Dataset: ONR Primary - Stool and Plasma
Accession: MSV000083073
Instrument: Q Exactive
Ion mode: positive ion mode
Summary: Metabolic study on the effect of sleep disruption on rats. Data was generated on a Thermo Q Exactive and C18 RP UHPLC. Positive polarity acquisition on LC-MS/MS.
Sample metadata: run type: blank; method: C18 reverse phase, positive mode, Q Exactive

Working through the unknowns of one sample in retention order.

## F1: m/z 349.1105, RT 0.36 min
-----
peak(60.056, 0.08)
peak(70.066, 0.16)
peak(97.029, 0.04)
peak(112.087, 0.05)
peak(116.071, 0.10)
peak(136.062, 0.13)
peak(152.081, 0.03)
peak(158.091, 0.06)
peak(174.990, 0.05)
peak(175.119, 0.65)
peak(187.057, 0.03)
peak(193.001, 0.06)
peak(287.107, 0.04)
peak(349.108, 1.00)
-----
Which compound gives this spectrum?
Fragments with one fitting formula: 136.062 C5H6N5+, 116.071 C5H10NO2+, 112.087 C5H10N3+, 97.029 C5H5O2+, 70.066 C4H8N+. Commonly read as 136.062 (protonated adenine), 70.066 (proline immonium), though other structures fit. No confident formula. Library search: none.

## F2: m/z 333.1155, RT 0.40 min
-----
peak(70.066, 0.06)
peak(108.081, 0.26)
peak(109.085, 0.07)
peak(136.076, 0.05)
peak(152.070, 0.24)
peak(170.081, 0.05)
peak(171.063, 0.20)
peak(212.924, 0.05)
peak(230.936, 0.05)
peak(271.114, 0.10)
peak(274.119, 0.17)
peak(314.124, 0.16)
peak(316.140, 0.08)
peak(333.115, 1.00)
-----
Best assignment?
Precursor loses C6H10O5 to 171.063. Fragments with one fitting formula: 152.070 C8H10NO2+, 136.076 C8H10NO+, 108.081 C7H10N+, 70.066 C4H8N+. Commonly read as 136.076 (tyrosine immonium), 70.066 (proline immonium), though other structures fit. No confident formula. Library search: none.

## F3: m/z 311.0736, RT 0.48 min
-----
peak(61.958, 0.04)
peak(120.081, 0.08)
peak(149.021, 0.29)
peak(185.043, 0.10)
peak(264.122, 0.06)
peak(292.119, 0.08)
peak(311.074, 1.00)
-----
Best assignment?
Precursor loses C6H10O5 to 149.021. Fragments with one fitting formula: 120.081 C8H10N+. Commonly read as 120.081 (phenylalanine immonium), though other structures fit. No confident formula. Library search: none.

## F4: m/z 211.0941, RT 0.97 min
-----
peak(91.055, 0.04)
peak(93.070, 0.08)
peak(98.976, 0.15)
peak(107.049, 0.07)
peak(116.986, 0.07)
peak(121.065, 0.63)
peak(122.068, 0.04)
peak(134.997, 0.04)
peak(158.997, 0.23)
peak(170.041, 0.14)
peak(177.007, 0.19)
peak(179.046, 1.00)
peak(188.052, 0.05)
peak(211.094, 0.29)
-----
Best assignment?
No confident formula. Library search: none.

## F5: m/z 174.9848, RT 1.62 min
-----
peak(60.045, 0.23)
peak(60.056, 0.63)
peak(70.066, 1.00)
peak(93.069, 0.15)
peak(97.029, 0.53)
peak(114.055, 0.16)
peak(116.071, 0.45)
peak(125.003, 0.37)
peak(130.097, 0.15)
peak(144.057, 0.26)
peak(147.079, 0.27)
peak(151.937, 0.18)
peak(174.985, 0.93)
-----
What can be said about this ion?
No confident formula. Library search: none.

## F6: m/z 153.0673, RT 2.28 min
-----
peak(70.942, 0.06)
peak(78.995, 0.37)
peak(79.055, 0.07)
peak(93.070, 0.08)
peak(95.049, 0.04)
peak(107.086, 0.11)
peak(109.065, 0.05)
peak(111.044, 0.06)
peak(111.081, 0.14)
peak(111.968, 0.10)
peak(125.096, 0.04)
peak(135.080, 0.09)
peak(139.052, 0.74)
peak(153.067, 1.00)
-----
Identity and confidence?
Fragments with one fitting formula: 111.044 C6H7O2+, 109.065 C7H9O+, 95.049 C6H7O+, 79.055 C6H7+. Tentative formulas, best first: C5H14O3P+, score 0.09. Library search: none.

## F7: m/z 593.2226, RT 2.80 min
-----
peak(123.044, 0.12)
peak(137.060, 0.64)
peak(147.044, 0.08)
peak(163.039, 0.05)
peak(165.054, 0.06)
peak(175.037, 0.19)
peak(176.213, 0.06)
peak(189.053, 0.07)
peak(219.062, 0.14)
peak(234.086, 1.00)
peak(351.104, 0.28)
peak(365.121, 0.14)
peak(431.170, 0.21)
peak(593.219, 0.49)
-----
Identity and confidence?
Tentatively COc1cc(C(O)C(CO)Oc2c(OC)cc(CCCO)cc2OC)ccc1OC1OC(CO)C(O)C(O)C1O or a related isomer (C27H38O13, [M+Na]+). Class: Lignan glycosides.
Structure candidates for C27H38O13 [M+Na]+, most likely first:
- COc1cc(C(O)C(CO)Oc2c(OC)cc(CCCO)cc2OC)ccc1OC1OC(CO)C(O)C(O)C1O (0.22)
- not listed (0.78)
Peaks:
- m/z 593.219 C27H38NaO13+ precursor
- m/z 431.170 C23H27O8+
- m/z 365.121 C16H22NaO8+
- m/z 234.086 C11H15NaO4+•
- m/z 189.053 C9H10NaO3+
- m/z 175.037 C8H8NaO3+
- m/z 163.039 C9H7O3+
- m/z 147.044 C9H7O2+
- m/z 137.060 C8H9O2+
- m/z 123.044 C7H7O2+

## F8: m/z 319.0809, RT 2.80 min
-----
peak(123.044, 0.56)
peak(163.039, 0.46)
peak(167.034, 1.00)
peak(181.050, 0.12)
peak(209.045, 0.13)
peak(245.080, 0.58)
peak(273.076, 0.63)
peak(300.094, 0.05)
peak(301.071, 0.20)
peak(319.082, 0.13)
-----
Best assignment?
Tentatively COc1cc(O)c2c(c1)OC(c1ccc(O)c(O)c1)C(O)C2=O (C16H14O7, [M+H]+). Class: Flavonoids.
Structure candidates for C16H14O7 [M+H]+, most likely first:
- COc1cc(O)c2c(c1)OC(c1ccc(O)c(O)c1)C(O)C2=O (0.57)
- Cc1c(O)cc2c(c1O)C(=O)C(O)C(c1ccc(O)c(O)c1)O2 (0.11)
- Cc1c(O)cc(O)c2c1OC(c1ccc(O)c(O)c1)C(O)C2=O (0.05)
- not listed (0.27)
Peaks:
- m/z 319.082 C16H15O7+ precursor
- m/z 301.071 C16H13O6+ (loss of H2O)
- m/z 273.076 C15H13O5+ (loss of CH2O2)
- m/z 245.080 C14H13O4+ (loss of C2H2O3)
- m/z 209.045 C10H9O5+
- m/z 181.050 C9H9O4+
- m/z 167.034 C8H7O4+
- m/z 163.039 C9H7O3+
- m/z 123.044 C7H7O2+

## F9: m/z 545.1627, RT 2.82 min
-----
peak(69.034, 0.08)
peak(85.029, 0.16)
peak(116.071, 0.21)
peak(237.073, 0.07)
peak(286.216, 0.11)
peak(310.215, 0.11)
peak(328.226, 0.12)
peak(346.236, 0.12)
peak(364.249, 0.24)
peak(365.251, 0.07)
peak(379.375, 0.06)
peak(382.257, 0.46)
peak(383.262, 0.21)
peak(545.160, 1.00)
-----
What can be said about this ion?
Fragments with one fitting formula: 116.071 C5H10NO2+, 85.029 C4H5O2+, 69.034 C4H5O+. No confident formula. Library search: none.

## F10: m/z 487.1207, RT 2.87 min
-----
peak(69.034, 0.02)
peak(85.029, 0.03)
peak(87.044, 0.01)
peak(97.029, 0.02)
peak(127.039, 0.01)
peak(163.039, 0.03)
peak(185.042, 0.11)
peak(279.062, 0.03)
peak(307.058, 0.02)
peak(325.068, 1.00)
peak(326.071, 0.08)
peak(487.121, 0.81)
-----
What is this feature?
Tentatively COc1cc(OC2OC(CO)C(O)C(O)C2O)c2c(c1)OC(c1ccc(O)cc1)C(O)C2=O or a related isomer (C22H24O11, [M+Na]+). Class: Flavonoids.
Peaks:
- m/z 487.121 C22H24NaO11+ precursor
- m/z 325.068 C16H14NaO6+
- m/z 185.042 C6H10NaO5+

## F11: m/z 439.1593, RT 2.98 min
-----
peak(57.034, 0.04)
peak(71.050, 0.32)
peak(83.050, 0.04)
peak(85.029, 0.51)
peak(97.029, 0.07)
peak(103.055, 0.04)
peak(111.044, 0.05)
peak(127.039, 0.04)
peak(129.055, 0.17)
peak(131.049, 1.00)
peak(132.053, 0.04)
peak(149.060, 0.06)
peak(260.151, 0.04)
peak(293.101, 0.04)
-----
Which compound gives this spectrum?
Tentatively CC1OC(OCC2OC(OC(=O)C=Cc3ccccc3)C(O)C(O)C2O)C(O)C(O)C1O or a related isomer (C21H28O11, [M+H-H2O]+). Class: Cinnamic acids and derivatives.
Structure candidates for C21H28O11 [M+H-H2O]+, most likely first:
- CC1OC(OCC2OC(OC(=O)C=Cc3ccccc3)C(O)C(O)C2O)C(O)C(O)C1O (0.34)
- not listed (0.66)
Peaks:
- m/z 293.101 C15H17O6+
- m/z 149.060 C9H9O2+
- m/z 131.049 C9H7O+
- m/z 129.055 C6H9O3+
- m/z 127.039 C6H7O3+
- m/z 111.044 C6H7O2+
- m/z 97.029 C5H5O2+
- m/z 85.029 C4H5O2+
- m/z 83.050 C5H7O+
- m/z 71.050 C4H7O+

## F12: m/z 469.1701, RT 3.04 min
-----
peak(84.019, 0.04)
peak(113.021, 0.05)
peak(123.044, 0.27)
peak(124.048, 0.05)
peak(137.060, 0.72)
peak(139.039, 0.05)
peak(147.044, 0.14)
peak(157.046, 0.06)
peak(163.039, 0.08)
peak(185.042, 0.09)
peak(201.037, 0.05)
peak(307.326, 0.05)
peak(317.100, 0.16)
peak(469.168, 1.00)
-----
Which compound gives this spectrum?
Fragments with one fitting formula: 139.039 C7H7O3+, 123.044 C7H7O2+. No confident formula. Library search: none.

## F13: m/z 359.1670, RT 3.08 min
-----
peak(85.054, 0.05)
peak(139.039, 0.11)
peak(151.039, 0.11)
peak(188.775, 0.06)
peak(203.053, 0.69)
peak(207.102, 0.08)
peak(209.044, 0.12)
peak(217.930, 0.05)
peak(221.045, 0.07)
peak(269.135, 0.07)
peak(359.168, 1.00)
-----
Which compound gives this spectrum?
Fragments with one fitting formula: 151.039 C8H7O3+, 139.039 C7H7O3+. Tentative formulas, best first: C21H27O3S+, score 0.27; C15H28NaO8+, score 0.11. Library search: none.

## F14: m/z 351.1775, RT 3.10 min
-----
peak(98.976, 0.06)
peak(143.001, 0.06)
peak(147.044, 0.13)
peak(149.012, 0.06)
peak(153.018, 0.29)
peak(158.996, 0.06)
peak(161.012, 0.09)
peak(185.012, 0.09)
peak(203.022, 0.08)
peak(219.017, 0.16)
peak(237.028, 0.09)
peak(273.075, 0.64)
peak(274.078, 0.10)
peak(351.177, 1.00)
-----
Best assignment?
Ion formula probably C17H28NaO6+. Another ion of the same compound would help confirm this.

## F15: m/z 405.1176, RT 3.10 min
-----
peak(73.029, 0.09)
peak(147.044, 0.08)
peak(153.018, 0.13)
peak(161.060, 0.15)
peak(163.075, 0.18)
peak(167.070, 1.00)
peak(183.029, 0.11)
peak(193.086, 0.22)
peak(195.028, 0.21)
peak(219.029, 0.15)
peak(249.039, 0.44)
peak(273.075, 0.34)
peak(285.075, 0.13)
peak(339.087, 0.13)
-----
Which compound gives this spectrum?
Ion formula probably C20H21O9+.
Structure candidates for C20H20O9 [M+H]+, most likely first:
- Naringenin-7-O-xylopyranoside, O=C1CC(c2ccc(O)cc2)Oc2cc(OC3OCC(O)C(O)C3O)cc(O)c21 (0.08)
- O=C1CC(c2ccc(O)cc2)Oc2cc(O)c(C3OCC(O)C(O)C3O)c(O)c21 (0.04)
- Chalconaringenin 2'-xyloside, O=C(C=Cc1ccc(O)cc1)c1c(O)cc(O)cc1OC1OCC(O)C(O)C1O (0.04)
- not listed (0.84)
Peaks:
- m/z 339.087 C19H15O6+ (loss of CH6O3)
- m/z 285.075 C16H13O5+
- m/z 249.039 C12H9O6+
- m/z 219.029 C11H7O5+
- m/z 195.028 C9H7O5+
- m/z 193.086 C11H13O3+
- m/z 183.029 C8H7O5+
- m/z 167.070 C9H11O3+
- m/z 163.075 C10H11O2+
- m/z 161.060 C10H9O2+
- m/z 153.018 C7H5O4+
- m/z 147.044 C9H7O2+
- m/z 73.029 C3H5O2+

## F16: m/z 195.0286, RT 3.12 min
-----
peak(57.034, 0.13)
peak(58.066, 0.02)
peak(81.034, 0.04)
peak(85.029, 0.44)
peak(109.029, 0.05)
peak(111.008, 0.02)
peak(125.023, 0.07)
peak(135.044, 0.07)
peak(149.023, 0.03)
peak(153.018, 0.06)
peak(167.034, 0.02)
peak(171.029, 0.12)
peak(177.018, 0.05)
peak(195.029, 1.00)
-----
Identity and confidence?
Ion C9H7O5+, likely [M+H]+ of C9H6O5; structure open.

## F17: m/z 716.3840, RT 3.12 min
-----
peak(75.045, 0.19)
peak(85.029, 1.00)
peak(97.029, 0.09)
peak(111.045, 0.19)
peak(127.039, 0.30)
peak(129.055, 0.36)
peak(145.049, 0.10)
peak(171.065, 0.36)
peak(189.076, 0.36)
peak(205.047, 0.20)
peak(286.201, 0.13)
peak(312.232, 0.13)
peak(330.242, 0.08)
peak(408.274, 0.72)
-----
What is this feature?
Ion formula probably C35H58NO14+.
Peaks:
- m/z 408.274 C23H38NO5+
- m/z 330.242 C21H32NO2+
- m/z 312.232 C21H30NO+
- m/z 286.201 C15H28NO4+
- m/z 189.076 C8H13O5+
- m/z 171.065 C8H11O4+
- m/z 145.049 C6H9O4+
- m/z 129.055 C6H9O3+
- m/z 127.039 C6H7O3+
- m/z 111.045 C6H7O2+
- m/z 97.029 C5H5O2+
- m/z 85.029 C4H5O2+
- m/z 75.045 C3H7O2+

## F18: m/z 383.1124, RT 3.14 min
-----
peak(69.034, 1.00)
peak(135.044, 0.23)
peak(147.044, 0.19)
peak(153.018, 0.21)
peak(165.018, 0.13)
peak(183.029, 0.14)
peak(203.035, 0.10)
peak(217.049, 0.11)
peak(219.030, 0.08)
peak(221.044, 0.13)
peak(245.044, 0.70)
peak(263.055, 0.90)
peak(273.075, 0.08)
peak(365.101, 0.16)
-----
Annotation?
Ion C21H19O7+, likely [M+H]+ of C21H18O7; structure open.
Peaks:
- m/z 263.055 C13H11O6+
- m/z 245.044 C13H9O5+
- m/z 221.044 C11H9O5+
- m/z 219.030 C11H7O5+
- m/z 217.049 C12H9O4+
- m/z 203.035 C11H7O4+
- m/z 183.029 C8H7O5+
- m/z 165.018 C8H5O4+
- m/z 153.018 C7H5O4+
- m/z 147.044 C9H7O2+
- m/z 135.044 C8H7O2+
- m/z 69.034 C4H5O+

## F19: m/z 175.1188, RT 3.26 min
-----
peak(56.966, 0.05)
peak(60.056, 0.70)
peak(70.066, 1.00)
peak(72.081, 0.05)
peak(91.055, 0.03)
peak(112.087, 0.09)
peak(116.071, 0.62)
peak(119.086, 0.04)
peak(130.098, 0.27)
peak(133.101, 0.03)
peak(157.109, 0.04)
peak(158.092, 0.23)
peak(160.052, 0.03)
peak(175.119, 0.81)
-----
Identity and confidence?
Tentatively Arginine, NC(N)=NCCCC(N)C(=O)O (C6H14N4O2, [M+H]+). Class: Carboxylic acids and derivatives.
Structure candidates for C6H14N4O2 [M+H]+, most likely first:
- Arginine, NC(N)=NCCCC(N)C(=O)O (0.69)
- not listed (0.31)
Peaks:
- m/z 175.119 C6H15N4O2+ precursor
- m/z 158.092 C6H12N3O2+ (loss of NH3)
- m/z 130.098 C5H12N3O+ (loss of CH3NO)
- m/z 116.071 C5H10NO2+ (loss of CH5N3)
- m/z 112.087 C5H10N3+ (loss of CH5NO2)
- m/z 72.081 C4H10N+
- m/z 70.066 C4H8N+

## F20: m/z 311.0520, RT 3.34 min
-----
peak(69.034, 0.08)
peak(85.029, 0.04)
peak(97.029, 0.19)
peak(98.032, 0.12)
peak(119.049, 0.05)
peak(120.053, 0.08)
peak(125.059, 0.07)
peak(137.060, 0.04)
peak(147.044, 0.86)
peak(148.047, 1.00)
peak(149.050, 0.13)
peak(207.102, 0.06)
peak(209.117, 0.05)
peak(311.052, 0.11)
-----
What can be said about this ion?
Ion formula probably C15H12NaO6+. Another ion of the same compound would help confirm this.

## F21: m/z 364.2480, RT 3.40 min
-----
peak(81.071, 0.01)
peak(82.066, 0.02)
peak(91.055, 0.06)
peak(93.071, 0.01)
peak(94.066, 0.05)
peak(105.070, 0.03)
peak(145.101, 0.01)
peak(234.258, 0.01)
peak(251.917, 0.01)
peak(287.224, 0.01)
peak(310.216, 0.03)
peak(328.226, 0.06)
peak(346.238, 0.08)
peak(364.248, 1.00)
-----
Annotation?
Ion C21H34NO4+, likely [M+H]+ of C21H33NO4; structure open.
Structure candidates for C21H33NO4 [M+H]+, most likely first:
- Cardiopetalidine, CCN1CC2(C)CCC(O)C34C5CC6CCC(O)(C5C6O)C(O)(CC23)C14 (0.28)
- not listed (0.72)
Peaks:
- m/z 364.248 C21H34NO4+ precursor
- m/z 346.238 C21H32NO3+ (loss of H2O)
- m/z 310.216 C21H28NO+ (loss of 3 H2O)
- m/z 287.224 C19H29NO+•
- m/z 145.101 C11H13+
- m/z 105.070 C8H9+
- m/z 94.066 C6H8N+
- m/z 93.071 C7H9+
- m/z 91.055 C7H7+
- m/z 82.066 C5H8N+
- m/z 81.071 C6H9+

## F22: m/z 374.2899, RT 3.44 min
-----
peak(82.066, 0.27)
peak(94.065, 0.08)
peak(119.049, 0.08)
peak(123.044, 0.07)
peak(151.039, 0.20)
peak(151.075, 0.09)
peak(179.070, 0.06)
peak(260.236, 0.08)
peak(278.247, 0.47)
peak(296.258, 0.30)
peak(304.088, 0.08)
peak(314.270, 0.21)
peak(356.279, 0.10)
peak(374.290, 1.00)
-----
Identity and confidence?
Ion C20H40NO5+, likely [M+H]+ of C20H39NO5; structure open.
Peaks:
- m/z 374.290 C20H40NO5+ precursor
- m/z 356.279 C20H38NO4+ (loss of H2O)
- m/z 314.270 C18H36NO3+ (loss of C2H4O2)
- m/z 296.258 C18H34NO2+ (loss of C2H6O3)
- m/z 179.070 C10H11O3+
- m/z 151.075 C9H11O2+
- m/z 151.039 C8H7O3+
- m/z 123.044 C7H7O2+
- m/z 119.049 C8H7O+
- m/z 94.065 C6H8N+
- m/z 82.066 C5H8N+

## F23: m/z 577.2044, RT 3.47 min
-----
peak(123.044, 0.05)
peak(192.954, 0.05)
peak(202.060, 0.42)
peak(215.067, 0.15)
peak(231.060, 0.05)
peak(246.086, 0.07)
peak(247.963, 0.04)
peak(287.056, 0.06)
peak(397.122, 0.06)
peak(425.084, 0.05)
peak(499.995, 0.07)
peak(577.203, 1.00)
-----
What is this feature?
Ion formula probably C30H34NaO10+.
Peaks:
- m/z 577.203 C30H34NaO10+ precursor
- m/z 425.084 C20H18NaO9+
- m/z 287.056 C15H11O6+
- m/z 246.086 C12H15NaO4+•
- m/z 215.067 C11H12NaO3+
- m/z 202.060 C10H11NaO3+•
- m/z 123.044 C7H7O2+

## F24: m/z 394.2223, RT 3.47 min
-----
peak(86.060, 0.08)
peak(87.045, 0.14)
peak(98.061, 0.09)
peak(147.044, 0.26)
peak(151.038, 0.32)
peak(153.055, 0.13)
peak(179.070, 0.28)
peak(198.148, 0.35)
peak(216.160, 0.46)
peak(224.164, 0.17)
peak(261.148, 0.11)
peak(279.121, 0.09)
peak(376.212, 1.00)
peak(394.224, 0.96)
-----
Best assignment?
Ion formula probably C21H32NO6+.
Peaks:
- m/z 394.224 C21H32NO6+ precursor
- m/z 376.212 C21H30NO5+ (loss of H2O)
- m/z 261.148 C16H21O3+
- m/z 224.164 C13H22NO2+
- m/z 216.160 C11H22NO3+
- m/z 198.148 C11H20NO2+
- m/z 179.070 C10H11O3+
- m/z 153.055 C8H9O3+
- m/z 151.038 C8H7O3+
- m/z 147.044 C9H7O2+
- m/z 98.061 C5H8NO+
- m/z 87.045 C4H7O2+
- m/z 86.060 C4H8NO+

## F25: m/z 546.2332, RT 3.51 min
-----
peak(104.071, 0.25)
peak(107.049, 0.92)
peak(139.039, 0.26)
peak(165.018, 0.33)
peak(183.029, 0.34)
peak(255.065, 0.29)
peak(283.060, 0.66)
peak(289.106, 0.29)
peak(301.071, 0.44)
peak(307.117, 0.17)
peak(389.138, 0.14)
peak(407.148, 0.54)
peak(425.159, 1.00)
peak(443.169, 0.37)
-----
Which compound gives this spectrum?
Ion formula probably C28H36NO10+.
Peaks:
- m/z 425.159 C24H25O7+
- m/z 307.117 C16H19O6+
- m/z 301.071 C16H13O6+
- m/z 283.060 C16H11O5+
- m/z 183.029 C8H7O5+
- m/z 165.018 C8H5O4+
- m/z 139.039 C7H7O3+
- m/z 107.049 C7H7O+
- m/z 104.071 C4H10NO2+

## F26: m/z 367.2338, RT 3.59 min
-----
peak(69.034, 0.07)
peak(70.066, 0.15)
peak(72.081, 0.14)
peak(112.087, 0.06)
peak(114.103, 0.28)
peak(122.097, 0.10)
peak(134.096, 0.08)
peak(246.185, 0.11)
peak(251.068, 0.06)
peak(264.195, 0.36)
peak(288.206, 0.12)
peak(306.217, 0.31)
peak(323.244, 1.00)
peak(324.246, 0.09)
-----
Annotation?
Ion C18H31N4O4+, likely [M+H]+ of C18H30N4O4; structure open.
Peaks:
- m/z 323.244 C17H31N4O2+ (loss of CO2)
- m/z 306.217 C17H28N3O2+ (loss of CH3NO2)
- m/z 264.195 C14H24N4O+•
- m/z 246.185 C16H24NO+
- m/z 134.096 C9H12N+
- m/z 122.097 C8H12N+
- m/z 114.103 C5H12N3+
- m/z 112.087 C5H10N3+
- m/z 72.081 C4H10N+
- m/z 70.066 C4H8N+
- m/z 69.034 C4H5O+

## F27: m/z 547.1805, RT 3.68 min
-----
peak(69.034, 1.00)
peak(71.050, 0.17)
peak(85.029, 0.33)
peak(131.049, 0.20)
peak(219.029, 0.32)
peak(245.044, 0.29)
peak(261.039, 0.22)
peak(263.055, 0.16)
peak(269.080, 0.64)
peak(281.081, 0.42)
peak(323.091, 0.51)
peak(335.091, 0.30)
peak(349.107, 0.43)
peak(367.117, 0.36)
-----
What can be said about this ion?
Tentatively CC1OC(OCC2OC(Oc3cc(O)c4c(c3)OC(c3ccccc3)CC4=O)C(O)C(O)C2O)C(O)C(O)C1O or a related isomer (C27H32O13, [M+H-H2O]+).
Peaks:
- m/z 367.117 C21H19O6+
- m/z 349.107 C21H17O5+
- m/z 323.091 C19H15O5+
- m/z 281.081 C17H13O4+
- m/z 269.080 C16H13O4+
- m/z 263.055 C13H11O6+
- m/z 261.039 C13H9O6+
- m/z 245.044 C13H9O5+
- m/z 219.029 C11H7O5+
- m/z 131.049 C9H7O+
- m/z 85.029 C4H5O2+
- m/z 71.050 C4H7O+
- m/z 69.034 C4H5O+

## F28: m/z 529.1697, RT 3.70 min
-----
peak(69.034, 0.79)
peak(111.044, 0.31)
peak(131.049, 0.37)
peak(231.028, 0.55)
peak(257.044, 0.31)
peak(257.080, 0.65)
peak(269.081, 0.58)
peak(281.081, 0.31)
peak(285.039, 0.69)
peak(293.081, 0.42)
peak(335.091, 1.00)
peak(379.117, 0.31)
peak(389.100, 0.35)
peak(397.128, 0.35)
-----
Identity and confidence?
Ion formula probably C27H29O11+.
Peaks:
- m/z 397.128 C22H21O7+
- m/z 335.091 C20H15O5+
- m/z 293.081 C18H13O4+
- m/z 285.039 C15H9O6+
- m/z 281.081 C17H13O4+
- m/z 269.081 C16H13O4+
- m/z 257.080 C15H13O4+
- m/z 257.044 C14H9O5+
- m/z 231.028 C12H7O5+
- m/z 131.049 C9H7O+
- m/z 111.044 C6H7O2+
- m/z 69.034 C4H5O+

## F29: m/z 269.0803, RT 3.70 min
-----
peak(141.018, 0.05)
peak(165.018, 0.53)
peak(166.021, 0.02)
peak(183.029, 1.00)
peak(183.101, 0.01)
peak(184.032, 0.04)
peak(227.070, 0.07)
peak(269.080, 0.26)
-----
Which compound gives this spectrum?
Ion formula probably C16H13O4+. Some main peaks are unassigned, so the spectrum may be mixed.
